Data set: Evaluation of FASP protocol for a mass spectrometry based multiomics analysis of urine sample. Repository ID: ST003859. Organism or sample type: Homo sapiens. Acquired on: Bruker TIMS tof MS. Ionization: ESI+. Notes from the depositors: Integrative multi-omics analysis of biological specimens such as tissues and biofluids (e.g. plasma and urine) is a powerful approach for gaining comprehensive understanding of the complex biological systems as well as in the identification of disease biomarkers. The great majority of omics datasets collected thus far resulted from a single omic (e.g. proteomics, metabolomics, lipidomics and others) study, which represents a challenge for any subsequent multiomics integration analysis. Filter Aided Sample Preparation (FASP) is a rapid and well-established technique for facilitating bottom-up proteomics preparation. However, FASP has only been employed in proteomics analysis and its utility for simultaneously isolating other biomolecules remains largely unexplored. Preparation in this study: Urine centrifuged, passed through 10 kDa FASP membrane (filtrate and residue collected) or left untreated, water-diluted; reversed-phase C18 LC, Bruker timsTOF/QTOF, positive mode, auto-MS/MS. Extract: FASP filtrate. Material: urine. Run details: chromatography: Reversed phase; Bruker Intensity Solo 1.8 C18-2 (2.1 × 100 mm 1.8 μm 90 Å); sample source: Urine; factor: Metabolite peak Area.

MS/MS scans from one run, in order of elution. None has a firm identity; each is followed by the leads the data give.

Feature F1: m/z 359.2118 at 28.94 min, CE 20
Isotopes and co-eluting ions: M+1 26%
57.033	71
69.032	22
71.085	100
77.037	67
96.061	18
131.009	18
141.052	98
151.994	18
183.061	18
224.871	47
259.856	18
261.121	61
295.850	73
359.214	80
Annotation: By mass alone: 71.085 C5H11+, 57.033 C3H5O+.

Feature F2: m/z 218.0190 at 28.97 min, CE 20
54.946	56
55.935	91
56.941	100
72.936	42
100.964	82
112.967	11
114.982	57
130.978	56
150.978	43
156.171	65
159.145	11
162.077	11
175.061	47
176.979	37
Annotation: Reads as inorganic or metal-containing ion.

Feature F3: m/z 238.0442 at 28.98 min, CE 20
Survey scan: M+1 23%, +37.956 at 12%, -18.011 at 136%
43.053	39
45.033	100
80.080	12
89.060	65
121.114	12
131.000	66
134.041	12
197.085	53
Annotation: By mass alone: 45.033 C2H5O+, 43.053 C3H7+.

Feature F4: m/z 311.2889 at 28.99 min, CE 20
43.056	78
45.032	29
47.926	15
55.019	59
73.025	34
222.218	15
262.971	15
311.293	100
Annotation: By mass alone: 55.019 C3H3O+, 45.032 C2H5O+, 43.056 C3H7+.

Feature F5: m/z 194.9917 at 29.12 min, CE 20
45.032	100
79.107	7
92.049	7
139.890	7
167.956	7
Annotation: Formula candidates: C9H7OS2+ (48% of fragment height). The spectrum may be mixed.

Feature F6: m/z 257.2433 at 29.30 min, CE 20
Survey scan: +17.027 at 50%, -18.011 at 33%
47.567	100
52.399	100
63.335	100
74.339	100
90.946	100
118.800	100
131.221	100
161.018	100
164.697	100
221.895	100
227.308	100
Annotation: Composition C16H33O2+; not identified further. This scan alone may not settle the call. Much of the strong signal is not assigned to this ion.

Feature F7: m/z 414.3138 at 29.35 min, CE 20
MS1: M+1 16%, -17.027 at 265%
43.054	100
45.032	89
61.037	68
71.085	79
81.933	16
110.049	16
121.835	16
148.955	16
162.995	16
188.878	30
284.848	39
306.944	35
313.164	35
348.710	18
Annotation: By mass alone: 71.085 C5H11+, 45.032 C2H5O+, 43.054 C3H7+.

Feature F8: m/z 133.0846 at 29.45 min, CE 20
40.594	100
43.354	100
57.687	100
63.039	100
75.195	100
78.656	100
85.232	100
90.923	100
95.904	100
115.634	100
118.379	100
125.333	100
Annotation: Best ion formula, uncertain: C6H13O3+. Much of the strong signal is not assigned to this ion.
